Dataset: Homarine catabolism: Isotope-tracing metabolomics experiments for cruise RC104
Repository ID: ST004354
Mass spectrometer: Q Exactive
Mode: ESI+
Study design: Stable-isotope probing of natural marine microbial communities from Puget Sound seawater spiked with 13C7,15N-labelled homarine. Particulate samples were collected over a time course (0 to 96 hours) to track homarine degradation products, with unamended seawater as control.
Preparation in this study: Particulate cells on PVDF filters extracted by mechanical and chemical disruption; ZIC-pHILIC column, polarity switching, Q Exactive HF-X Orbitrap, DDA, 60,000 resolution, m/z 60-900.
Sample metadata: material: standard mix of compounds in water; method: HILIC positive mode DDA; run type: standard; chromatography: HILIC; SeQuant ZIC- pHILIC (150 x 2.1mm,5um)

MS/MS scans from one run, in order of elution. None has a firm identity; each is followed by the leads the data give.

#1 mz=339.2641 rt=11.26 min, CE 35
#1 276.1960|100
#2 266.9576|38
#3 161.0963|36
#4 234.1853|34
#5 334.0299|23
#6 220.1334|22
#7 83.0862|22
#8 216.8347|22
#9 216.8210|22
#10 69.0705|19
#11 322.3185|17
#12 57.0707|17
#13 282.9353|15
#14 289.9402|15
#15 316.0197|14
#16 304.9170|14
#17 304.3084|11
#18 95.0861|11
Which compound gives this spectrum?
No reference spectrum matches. No formula scored well. Fragments with one fitting formula: 161.0963 C11H13O+, 95.0861 C7H11+, 83.0862 C6H11+, 69.0705 C5H9+.

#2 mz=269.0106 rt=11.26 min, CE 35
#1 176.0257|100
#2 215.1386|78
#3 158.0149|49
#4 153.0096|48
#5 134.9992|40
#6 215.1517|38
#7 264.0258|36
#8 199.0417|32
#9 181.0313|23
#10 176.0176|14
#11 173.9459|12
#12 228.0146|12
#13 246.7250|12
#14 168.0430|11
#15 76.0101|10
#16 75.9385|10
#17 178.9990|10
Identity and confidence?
Reads as metal adduct ion. Confidence 0.51.

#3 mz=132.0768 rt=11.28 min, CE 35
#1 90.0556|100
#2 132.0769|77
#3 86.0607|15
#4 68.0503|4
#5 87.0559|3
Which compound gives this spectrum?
[M+H]+ of C4H9N3O2, probably Creatine, CN(CC(=O)O)C(=N)N. Likely class: Carboxylic acids and derivatives. Confidence 0.86.
Chance of each structure for C4H9N3O2 [M+H]+: 0.86 Creatine, CN(CC(=O)O)C(=N)N | 0.14 none of these
Annotated peaks: 132.0769 C4H10N3O2+ precursor | 90.0556 C3H8NO2+

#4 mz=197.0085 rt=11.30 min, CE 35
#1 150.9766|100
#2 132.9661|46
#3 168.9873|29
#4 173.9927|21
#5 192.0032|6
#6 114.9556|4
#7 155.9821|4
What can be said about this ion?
Reads as inorganic or metal-containing ion. Confidence 0.80.

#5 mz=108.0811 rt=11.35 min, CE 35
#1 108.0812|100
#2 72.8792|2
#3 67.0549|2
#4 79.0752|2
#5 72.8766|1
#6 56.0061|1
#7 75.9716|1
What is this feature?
Best ion formula, uncertain: C7H10N+. This scan alone may not settle the call.

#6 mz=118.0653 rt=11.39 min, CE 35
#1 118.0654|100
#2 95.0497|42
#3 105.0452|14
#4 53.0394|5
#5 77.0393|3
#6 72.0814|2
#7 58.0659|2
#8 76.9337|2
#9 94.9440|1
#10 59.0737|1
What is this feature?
Best ion formula, uncertain: C8H8N+.

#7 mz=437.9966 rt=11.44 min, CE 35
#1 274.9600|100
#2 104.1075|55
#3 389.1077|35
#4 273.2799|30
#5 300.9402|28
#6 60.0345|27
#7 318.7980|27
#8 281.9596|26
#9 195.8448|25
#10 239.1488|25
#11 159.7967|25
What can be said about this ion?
Reads as inorganic or metal-containing ion. This scan alone may not settle the call. Confidence 0.78.

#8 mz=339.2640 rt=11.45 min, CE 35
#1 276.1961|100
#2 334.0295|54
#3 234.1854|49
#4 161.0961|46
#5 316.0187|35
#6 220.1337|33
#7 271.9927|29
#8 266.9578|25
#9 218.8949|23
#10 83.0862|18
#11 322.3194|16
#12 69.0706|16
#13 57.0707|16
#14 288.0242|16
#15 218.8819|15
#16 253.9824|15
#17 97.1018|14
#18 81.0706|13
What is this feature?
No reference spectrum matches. No formula scored well. Fragments with one fitting formula: 97.1018 C7H13+, 83.0862 C6H11+, 81.0706 C6H9+.

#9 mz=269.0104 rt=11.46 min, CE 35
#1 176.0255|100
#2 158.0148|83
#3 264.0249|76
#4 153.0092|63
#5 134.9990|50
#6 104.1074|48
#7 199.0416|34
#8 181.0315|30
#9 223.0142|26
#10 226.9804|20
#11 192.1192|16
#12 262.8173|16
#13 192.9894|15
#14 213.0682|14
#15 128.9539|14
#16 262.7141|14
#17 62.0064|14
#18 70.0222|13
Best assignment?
Reads as metal adduct ion. Confidence 0.51.

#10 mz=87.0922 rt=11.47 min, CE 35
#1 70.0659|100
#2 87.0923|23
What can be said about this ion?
Ion C4H11N2+, likely [M+H]+ of C4H10N2; structure open. Confidence 0.85.
Chance of each structure for C4H10N2 [M+H]+: 0.11 2-methylprop-1-ene-1,1-diamine, CC(C)=C(N)N | 0.04 1-imino-2-methylpropan-2-amine, CC(C)(N)C=N | 0.04 but-3-ene-1,1-diamine, C=CCC(N)N | 0.04 2-(methylideneamino)propan-2-amine, C=NC(C)(C)N | 0.03 pyrrolidin-3-amine, NC1CCNC1 | 0.74 none of these
Annotated peaks: 87.0923 C4H11N2+ precursor | 70.0659 C4H8N+

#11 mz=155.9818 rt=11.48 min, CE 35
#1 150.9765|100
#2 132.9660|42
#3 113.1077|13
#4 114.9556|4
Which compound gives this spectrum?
Reads as inorganic or metal-containing ion. Confidence 0.80.

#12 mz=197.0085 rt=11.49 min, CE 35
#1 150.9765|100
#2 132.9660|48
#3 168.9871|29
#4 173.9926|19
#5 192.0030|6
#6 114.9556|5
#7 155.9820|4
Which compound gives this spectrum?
Reads as inorganic or metal-containing ion. Confidence 0.80.

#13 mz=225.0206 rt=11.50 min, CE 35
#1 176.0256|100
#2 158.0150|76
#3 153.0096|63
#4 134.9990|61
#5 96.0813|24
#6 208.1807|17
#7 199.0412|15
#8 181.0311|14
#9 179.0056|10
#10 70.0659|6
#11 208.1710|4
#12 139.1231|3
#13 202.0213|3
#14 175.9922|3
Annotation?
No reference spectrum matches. No formula scored well. Mass differences fit CO2 to 181.0311.

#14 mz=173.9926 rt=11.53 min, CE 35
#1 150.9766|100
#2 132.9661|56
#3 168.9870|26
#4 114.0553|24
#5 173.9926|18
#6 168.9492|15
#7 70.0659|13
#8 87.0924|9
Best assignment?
Reads as inorganic or metal-containing ion. Confidence 0.80.

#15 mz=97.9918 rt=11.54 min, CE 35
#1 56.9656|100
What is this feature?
Reads as inorganic or metal-containing ion. This scan alone may not settle the call. Confidence 0.78.

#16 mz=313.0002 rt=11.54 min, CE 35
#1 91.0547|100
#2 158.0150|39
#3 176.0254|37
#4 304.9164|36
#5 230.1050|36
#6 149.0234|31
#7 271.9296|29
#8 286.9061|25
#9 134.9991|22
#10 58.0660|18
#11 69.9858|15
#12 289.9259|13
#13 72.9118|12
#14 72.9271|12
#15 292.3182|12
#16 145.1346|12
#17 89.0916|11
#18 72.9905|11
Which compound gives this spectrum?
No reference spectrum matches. No formula scored well. Fragments with one fitting formula: 149.0234 C8H5O3+, 91.0547 C7H7+. Commonly read as 149.0234 (phthalate), 91.0547 (benzyl or tropylium), though other structures fit.

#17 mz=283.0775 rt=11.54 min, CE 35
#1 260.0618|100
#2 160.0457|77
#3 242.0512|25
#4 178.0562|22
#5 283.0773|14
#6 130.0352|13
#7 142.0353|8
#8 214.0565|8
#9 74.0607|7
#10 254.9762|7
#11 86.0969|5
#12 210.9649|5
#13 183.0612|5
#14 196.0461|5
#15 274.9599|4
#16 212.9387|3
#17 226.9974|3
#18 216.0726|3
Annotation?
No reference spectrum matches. No formula scored well. Fragments with one fitting formula: 74.0607 C3H8NO+.

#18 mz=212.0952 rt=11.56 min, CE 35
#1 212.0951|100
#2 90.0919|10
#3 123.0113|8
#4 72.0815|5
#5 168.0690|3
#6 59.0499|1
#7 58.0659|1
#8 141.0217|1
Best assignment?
The ion is C7H18NO4S+. Likely class: Organic sulfonic acids and derivatives. Confidence 1.00.
Chance of each structure for C7H17NO4S [M+H]+: 0.30 C[N+](C)(CCO)CCCS(=O)(=O)[O-] | 0.70 none of these
Annotated peaks: 212.0951 C7H18NO4S+ precursor | 168.0690 C5H14NO3S+ | 141.0217 C3H9O4S+ | 123.0113 C3H7O3S+ | 90.0919 C4H12NO+ | 72.0815 C4H10N+ | 59.0499 C3H7O+ | 58.0659 C3H8N+

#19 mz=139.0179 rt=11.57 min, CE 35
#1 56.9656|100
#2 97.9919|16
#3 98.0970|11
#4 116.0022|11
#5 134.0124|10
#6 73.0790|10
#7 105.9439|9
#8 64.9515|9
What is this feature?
Reads as inorganic or metal-containing ion. This scan alone may not settle the call. Confidence 0.78.

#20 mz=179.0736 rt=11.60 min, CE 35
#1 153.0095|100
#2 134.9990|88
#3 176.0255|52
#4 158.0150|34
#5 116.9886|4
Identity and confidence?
The ion is C7H15O3S+. This scan alone may not settle the call. Some main peaks are unassigned, so the spectrum may be mixed.

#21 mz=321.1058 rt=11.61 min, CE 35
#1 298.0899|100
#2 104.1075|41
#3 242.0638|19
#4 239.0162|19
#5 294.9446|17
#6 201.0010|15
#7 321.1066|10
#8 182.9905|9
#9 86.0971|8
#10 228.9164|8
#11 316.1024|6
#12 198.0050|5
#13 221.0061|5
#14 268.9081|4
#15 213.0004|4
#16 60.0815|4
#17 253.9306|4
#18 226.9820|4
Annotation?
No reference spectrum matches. No formula scored well. Fragments with one fitting formula: 104.1075 C5H14NO+, 86.0971 C5H12N+. Commonly read as 104.1075 (choline), though other structures fit.

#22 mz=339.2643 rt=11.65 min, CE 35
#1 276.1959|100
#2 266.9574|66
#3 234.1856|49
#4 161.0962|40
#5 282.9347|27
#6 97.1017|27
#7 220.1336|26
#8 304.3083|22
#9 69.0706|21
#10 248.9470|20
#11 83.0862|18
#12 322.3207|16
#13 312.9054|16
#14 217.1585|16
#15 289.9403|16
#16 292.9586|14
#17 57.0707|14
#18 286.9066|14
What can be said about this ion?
Best ion formula, uncertain: C19H35N2O3+.

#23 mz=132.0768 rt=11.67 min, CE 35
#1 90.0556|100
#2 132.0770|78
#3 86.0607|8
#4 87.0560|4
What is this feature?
[M+H]+ of C4H9N3O2, probably Creatine, CN(CC(=O)O)C(=N)N. Likely class: Carboxylic acids and derivatives. Confidence 0.87.
Chance of each structure for C4H9N3O2 [M+H]+: 0.87 Creatine, CN(CC(=O)O)C(=N)N | 0.13 none of these
Annotated peaks: 132.0770 C4H10N3O2+ precursor | 90.0556 C3H8NO2+

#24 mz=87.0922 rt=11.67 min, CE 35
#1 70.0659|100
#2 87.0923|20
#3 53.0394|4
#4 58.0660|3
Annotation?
Ion C4H11N2+, likely [M+H]+ of C4H10N2; structure open. Confidence 0.87.
Annotated peaks: 87.0923 C4H11N2+ precursor | 70.0659 C4H8N+

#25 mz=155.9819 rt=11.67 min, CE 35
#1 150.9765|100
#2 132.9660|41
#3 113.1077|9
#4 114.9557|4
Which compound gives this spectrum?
Reads as inorganic or metal-containing ion. Confidence 0.80.
